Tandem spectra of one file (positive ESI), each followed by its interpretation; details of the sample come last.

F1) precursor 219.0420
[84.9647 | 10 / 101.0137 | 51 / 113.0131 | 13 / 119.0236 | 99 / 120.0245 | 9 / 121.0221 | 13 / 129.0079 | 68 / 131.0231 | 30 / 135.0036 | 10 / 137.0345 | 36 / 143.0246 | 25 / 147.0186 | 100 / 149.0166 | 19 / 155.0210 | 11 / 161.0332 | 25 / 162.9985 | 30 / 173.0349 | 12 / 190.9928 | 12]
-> Candidate ion formulas, none certain: C10H7N2O4+ (score 0.84, explains 62%). Top candidate: [M+H]+ of C10H6N2O4. Under C10H7N2O4+: fragments: 173.0349 C9H5N2O2+, 137.0345 C6H5N2O2+. Retention 20 s.

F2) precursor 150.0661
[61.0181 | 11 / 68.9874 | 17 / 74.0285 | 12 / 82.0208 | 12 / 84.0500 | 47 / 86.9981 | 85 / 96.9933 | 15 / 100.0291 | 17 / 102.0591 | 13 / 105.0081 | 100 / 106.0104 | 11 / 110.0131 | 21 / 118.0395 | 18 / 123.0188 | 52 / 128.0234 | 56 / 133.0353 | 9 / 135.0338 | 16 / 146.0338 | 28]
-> Losses from the precursor: CH4O to 118.0395, C2H7N to 105.0081. Retention 21 s.

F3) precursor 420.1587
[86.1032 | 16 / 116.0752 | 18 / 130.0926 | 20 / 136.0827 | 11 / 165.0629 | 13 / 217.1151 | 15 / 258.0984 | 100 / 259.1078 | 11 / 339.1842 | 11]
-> Candidate ion formulas, none certain: C21H27NO6P+ (score 0.59, explains 82%). Top candidate: [M+H]+ of C21H26NO6P. Retention 38 s.

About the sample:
Organism: Mus musculus
Instrument: impact
Infection phase: post
Health: Chagas disease (infected)
Material: feces
Extract: 50% methanol
Treatment: Trypanosoma cruzi infection (CL+Luc)
Time: day 7 post-infection
Latitude and longitude as deposited: 32.84 N, 117.26 W
Method: LC-MS C18 positive ESI, maXis Impact
Repository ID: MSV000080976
